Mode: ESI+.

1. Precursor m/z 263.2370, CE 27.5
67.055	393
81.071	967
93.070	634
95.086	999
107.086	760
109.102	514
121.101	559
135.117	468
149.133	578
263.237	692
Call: The ion is C18H31O+. Likely class: Fatty Acyls. Confidence 1.00.
Annotated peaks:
263.237 = precursor
149.133 = C11H17+
135.117 = C10H15+
121.101 = C9H13+
109.102 = C8H13+
107.086 = C8H11+
95.086 = C7H11+
93.070 = C7H9+
81.071 = C6H9+
67.055 = C5H7+

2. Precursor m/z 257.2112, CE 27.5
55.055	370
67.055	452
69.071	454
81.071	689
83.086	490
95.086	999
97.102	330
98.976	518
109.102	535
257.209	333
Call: C15H29O3+; most likely C15H28O3 as [M+H]+. No structure assigned. Confidence 0.75.
Annotated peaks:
257.209 = precursor
109.102 = C8H13+
97.102 = C7H13+
95.086 = C7H11+
83.086 = C6H11+
81.071 = C6H9+
69.071 = C5H9+
67.055 = C5H7+
55.055 = C4H7+

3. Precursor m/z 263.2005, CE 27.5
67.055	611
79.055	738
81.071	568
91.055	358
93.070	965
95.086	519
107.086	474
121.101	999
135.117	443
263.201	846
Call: Tentatively the lipid FA 17:3;O (C17H28O3, [M+H-H2O]+). Confidence 0.56.
Annotated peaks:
263.201 = precursor
135.117 = C10H15+
121.101 = C9H13+
107.086 = C8H11+
95.086 = C7H11+
93.070 = C7H9+
91.055 = C7H7+
81.071 = C6H9+
79.055 = C6H7+
67.055 = C5H7+

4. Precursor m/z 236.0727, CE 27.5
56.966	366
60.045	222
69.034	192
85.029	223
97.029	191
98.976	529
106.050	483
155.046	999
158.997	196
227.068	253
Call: Small ions: 106.050 C3H8NO3+. No confident formula. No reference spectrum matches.

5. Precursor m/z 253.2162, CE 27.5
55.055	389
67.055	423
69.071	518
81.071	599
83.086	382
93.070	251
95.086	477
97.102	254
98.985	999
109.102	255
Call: The ion is C16H29O2+. Confidence 1.00.
Annotated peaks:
109.102 = C8H13+
97.102 = C7H13+
95.086 = C7H11+
93.070 = C7H9+
83.086 = C6H11+
81.071 = C6H9+
69.071 = C5H9+
67.055 = C5H7+
55.055 = C4H7+

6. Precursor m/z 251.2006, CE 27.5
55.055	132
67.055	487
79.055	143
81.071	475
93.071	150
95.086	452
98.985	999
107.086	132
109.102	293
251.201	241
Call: The ion is C16H27O2+. Confidence 1.00.
Annotated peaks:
251.201 = precursor
109.102 = C8H13+
107.086 = C8H11+
95.086 = C7H11+
93.071 = C7H9+
81.071 = C6H9+
79.055 = C6H7+
67.055 = C5H7+
55.055 = C4H7+

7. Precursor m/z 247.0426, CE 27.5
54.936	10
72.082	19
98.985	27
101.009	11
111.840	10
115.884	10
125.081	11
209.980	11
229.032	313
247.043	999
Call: Precursor loses H2O to 229.032. Candidate ion formulas, none certain: C7H12NaO8+ (score 0.82, explains 49%); C13H11O3S+ (score 0.18, explains 38%). The first would be C7H12O8 as [M+Na]+. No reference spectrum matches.

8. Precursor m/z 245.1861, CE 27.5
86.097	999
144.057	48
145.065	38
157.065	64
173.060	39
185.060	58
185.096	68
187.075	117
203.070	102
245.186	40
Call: Best ion formula, uncertain: C12H25N2O3+. This spectrum alone may not be enough to confirm it. Confidence 0.69.
Possible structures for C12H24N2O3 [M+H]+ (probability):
Leucylleucine, CC(C)CC(N)C(=O)NC(CC(C)C)C(=O)O 0.14
H-Leu-Ile-OH, CCC(C)C(NC(=O)C(N)CC(C)C)C(=O)O 0.06
other 0.80
Annotated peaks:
245.186 = precursor
86.097 = C5H12N+

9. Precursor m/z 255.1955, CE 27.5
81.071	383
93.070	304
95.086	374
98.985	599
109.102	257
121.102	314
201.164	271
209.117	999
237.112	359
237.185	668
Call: C15H27O3+; most likely C15H26O3 as [M+H]+. No structure assigned. Confidence 0.84.
Annotated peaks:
237.185 = C15H25O2+ (H2O lost)
201.164 = C15H21+ (3 H2O lost)
121.102 = C9H13+
109.102 = C8H13+
95.086 = C7H11+
93.070 = C7H9+
81.071 = C6H9+

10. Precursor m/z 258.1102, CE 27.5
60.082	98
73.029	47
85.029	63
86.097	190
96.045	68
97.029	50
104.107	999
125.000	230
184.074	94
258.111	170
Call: Small ions: 104.107 C5H14NO+, 96.045 C5H6NO+. Commonly read as 104.107 (choline), though other structures fit. Candidate ion formulas, none certain: C8H21NO6P+ (score 0.40, explains 50%). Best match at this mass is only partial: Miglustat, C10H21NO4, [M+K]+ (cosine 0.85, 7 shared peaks).

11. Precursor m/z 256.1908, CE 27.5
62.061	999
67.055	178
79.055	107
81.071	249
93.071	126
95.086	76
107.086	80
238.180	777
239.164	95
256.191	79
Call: Tentatively the lipid NAE 12:2;O (C14H25NO3, [M+H]+). Confidence 0.53.
Annotated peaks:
256.191 = precursor
239.164 = C14H23O3+ (NH3 lost)
238.180 = C14H24NO2+ (H2O lost)
107.086 = C8H11+
95.086 = C7H11+
93.071 = C7H9+
81.071 = C6H9+
79.055 = C6H7+
67.055 = C5H7+
62.061 = C2H8NO+

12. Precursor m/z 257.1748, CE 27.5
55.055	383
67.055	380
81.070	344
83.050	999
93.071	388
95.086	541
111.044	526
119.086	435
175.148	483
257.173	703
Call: Small ions: 111.044 C6H7O2+, 95.086 C7H11+, 93.071 C7H9+, 81.070 C6H9+. No confident formula. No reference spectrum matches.

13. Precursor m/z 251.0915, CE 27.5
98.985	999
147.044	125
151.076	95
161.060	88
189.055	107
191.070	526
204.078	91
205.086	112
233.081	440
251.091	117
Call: The ion is C13H15O5+. Confidence 1.00.
Possible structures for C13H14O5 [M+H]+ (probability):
Citrinin, CC1=C2C(=COC(C)C2C)C(=O)C(C(=O)O)=C1O 0.46
COc1cc2c(cc1OC)C1OC(=O)CC1OC2 0.07
other 0.47
Annotated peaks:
251.091 = precursor
233.081 = C13H13O4+ (H2O lost)
205.086 = C12H13O3+ (CH2O2 lost)
191.070 = C11H11O3+ (C2H4O2 lost)
189.055 = C11H9O3+ (C2H6O2 lost)
161.060 = C10H9O2+ (C3H6O3 lost)
151.076 = C9H11O2+
147.044 = C9H7O2+

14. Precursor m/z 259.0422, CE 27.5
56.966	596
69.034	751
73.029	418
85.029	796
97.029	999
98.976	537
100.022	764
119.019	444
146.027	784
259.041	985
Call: Small ions: 97.029 C5H5O2+, 85.029 C4H5O2+. Candidate ion formulas, none certain: C6H15N2O5S2+ (score 0.10, explains 37%). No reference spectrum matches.

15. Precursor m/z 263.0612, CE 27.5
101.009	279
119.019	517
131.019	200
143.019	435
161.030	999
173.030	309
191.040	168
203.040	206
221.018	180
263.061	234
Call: Precursor loses C2H4O2 to 203.040, C5H8O4 to 131.019, C6H10O5 to 101.009. No confident formula. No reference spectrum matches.

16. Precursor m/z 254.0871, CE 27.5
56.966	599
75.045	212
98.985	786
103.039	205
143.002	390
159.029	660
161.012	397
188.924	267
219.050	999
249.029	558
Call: Best ion formula, uncertain: C8H16NO8+. Some main peaks are unassigned, so the spectrum may be mixed.

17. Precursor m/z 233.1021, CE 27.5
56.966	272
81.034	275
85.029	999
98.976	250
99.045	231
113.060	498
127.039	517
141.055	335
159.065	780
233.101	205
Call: Best ion formula, uncertain: C10H17O6+. Confidence 0.78.
Annotated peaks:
233.101 = precursor
159.065 = C7H11O4+ (C3H6O2 lost)
141.055 = C7H9O3+ (C3H8O3 lost)
127.039 = C6H7O3+
113.060 = C6H9O2+
99.045 = C5H7O2+
85.029 = C4H5O2+
81.034 = C5H5O+

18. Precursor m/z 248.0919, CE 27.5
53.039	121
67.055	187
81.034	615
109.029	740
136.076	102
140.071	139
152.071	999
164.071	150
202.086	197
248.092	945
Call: C13H14NO4+; most likely C13H13NO4 as [M+H]+. No structure assigned. Confidence 0.84.
Annotated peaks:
248.092 = precursor
202.086 = C12H12NO2+ (CH2O2 lost)
164.071 = C9H10NO2+ (C4H4O2 lost)
152.071 = C8H10NO2+ (C5H4O2 lost)
140.071 = C7H10NO2+
136.076 = C8H10NO+
109.029 = C6H5O2+
81.034 = C5H5O+
67.055 = C5H7+
53.039 = C4H5+

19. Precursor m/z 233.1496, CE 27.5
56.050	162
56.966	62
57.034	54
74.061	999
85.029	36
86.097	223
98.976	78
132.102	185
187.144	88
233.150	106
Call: C10H21N2O4+; most likely C10H20N2O4 as [M+H]+. No structure assigned. Likely class: Carboxylic acids and derivatives. Confidence 0.96.
Possible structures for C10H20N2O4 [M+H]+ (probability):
Threonylleucine, CC(C)CC(NC(=O)C(N)C(C)O)C(=O)O 0.30
Thr-Ile, CCC(C)C(NC(=O)C(N)C(C)O)C(=O)O 0.10
other 0.60
Annotated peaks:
233.150 = precursor
187.144 = C9H19N2O2+ (CH2O2 lost)
132.102 = C6H14NO2+
86.097 = C5H12N+
74.061 = C3H8NO+
57.034 = C3H5O+
56.050 = C3H6N+

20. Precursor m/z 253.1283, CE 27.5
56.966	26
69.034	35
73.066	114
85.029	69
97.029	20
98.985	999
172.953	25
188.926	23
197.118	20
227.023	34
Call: Best ion formula, uncertain: C10H21O7+. This spectrum alone may not be enough to confirm it. Some main peaks are unassigned, so the spectrum may be mixed.

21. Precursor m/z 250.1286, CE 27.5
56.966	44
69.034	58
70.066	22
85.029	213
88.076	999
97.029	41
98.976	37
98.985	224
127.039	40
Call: C10H20NO6+; most likely C10H19NO6 as [M+H]+. No structure assigned. Confidence 0.86.
Annotated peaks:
127.039 = C6H7O3+
97.029 = C5H5O2+
88.076 = C4H10NO+
85.029 = C4H5O2+
69.034 = C4H5O+

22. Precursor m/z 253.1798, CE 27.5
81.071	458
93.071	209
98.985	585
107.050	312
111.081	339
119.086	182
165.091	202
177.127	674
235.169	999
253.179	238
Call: C15H25O3+; most likely C15H24O3 as [M+H]+. No structure assigned. Confidence 0.75.
Annotated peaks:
253.179 = precursor
235.169 = C15H23O2+ (H2O lost)
177.127 = C12H17O+ (C3H8O2 lost)
165.091 = C10H13O2+ (C5H12O lost)
119.086 = C9H11+
111.081 = C7H11O+
107.050 = C7H7O+
93.071 = C7H9+
81.071 = C6H9+

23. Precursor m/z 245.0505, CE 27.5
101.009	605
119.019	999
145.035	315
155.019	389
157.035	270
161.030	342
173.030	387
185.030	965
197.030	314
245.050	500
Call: Precursor loses C2H4O2 to 185.030. No confident formula. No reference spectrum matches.

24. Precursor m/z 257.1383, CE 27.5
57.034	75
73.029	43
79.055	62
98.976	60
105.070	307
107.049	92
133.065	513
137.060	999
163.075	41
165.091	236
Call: [M+H]+ of C13H20O5; best candidate, uncertain: 2-[4-(3-Hydroxypropyl)-2-methoxyphenoxy]-1,3-propanediol, COc1cc(CCCO)ccc1OC(CO)CO. Confidence 0.62.
Possible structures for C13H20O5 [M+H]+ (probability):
2-[4-(3-Hydroxypropyl)-2-methoxyphenoxy]-1,3-propanediol, COc1cc(CCCO)ccc1OC(CO)CO 0.62
other 0.38
Annotated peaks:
165.091 = C10H13O2+ (C3H8O3 lost)
163.075 = C10H11O2+ (C3H10O3 lost)
137.060 = C8H9O2+
133.065 = C9H9O+
107.049 = C7H7O+
105.070 = C8H9+
79.055 = C6H7+
73.029 = C3H5O2+
57.034 = C3H5O+

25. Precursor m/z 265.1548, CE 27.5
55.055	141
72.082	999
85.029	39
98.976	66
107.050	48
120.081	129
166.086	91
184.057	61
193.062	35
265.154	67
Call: Likely Valylphenylalanine, CC(C)C(N)C(=O)NC(Cc1ccccc1)C(=O)O or a close isomer (C14H20N2O3, [M+H]+). Likely class: Carboxylic acids and derivatives. Confidence 0.73.
Possible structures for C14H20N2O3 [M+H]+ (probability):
Valylphenylalanine, CC(C)C(N)C(=O)NC(Cc1ccccc1)C(=O)O 0.73
other 0.27
Annotated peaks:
265.154 = precursor
166.086 = C9H12NO2+ (C5H9NO lost)
120.081 = C8H10N+
107.050 = C7H7O+
72.082 = C4H10N+
55.055 = C4H7+

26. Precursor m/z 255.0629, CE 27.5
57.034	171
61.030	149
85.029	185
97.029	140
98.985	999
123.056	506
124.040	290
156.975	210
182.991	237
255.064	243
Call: Small ions: 124.040 C6H6NO2+, 123.056 C6H7N2O+, 85.029 C4H5O2+. No confident formula. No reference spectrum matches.

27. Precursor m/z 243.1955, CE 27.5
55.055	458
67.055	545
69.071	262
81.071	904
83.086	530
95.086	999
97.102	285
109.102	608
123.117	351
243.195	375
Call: C14H27O3+; most likely C14H26O3 as [M+H]+. No structure assigned. Confidence 0.82.
Annotated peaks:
243.195 = precursor
123.117 = C9H15+
109.102 = C8H13+
97.102 = C7H13+
95.086 = C7H11+
83.086 = C6H11+
81.071 = C6H9+
69.071 = C5H9+
67.055 = C5H7+
55.055 = C4H7+

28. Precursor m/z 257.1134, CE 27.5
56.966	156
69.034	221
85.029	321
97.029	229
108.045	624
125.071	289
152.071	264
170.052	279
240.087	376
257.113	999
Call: C11H17N2O5+; most likely C11H16N2O5 as [M+H]+. No structure assigned. Confidence 0.70.
Possible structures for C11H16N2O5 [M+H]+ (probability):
1-(beta-Ribofuranosyl)-1,4-dihydronicotinamide, NC(=O)C1=CN(C2OC(CO)C(O)C2O)C=CC1 0.38
NC(=O)C1=CC=CN(C2OC(CO)C(O)C2O)C1 0.12
NC(=O)C1=CN(C2OC(CO)C(O)C2O)CC=C1 0.10
other 0.40
Annotated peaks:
257.113 = precursor
240.087 = C11H14NO5+ (NH3 lost)
152.071 = C8H10NO2+
125.071 = C6H9N2O+
108.045 = C6H6NO+
97.029 = C5H5O2+
85.029 = C4H5O2+
69.034 = C4H5O+

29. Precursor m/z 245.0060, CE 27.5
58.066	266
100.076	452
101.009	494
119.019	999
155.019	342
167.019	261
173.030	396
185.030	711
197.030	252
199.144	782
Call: No confident formula. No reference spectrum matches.

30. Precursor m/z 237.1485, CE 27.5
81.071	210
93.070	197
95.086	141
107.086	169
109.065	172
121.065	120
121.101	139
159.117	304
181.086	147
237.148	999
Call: C14H21O3+; most likely C14H20O3 as [M+H]+. No structure assigned. Confidence 0.86.
Annotated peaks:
237.148 = precursor
181.086 = C10H13O3+ (C4H8 lost)
159.117 = C12H15+ (C2H6O3 lost)
121.101 = C9H13+
121.065 = C8H9O+
109.065 = C7H9O+
107.086 = C8H11+
95.086 = C7H11+
93.070 = C7H9+
81.071 = C6H9+

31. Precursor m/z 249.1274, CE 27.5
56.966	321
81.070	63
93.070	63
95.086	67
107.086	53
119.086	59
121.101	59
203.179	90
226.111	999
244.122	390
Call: Likely calcium adduct ion: CaC12H21N2O+. Confidence 0.69.

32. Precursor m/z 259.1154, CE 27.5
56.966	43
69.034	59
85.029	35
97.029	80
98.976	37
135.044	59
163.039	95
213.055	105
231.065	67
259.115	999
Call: No confident formula. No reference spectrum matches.

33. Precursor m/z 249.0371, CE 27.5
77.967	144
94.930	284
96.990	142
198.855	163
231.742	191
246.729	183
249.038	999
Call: Likely inorganic or metal-containing ion. Confidence 0.65.

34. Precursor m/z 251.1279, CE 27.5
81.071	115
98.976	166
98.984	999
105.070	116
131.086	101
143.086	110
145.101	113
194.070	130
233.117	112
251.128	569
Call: The ion is C14H19O4+.

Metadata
Study organism: Ilex latifolia
MS platform: Q Exactive
Data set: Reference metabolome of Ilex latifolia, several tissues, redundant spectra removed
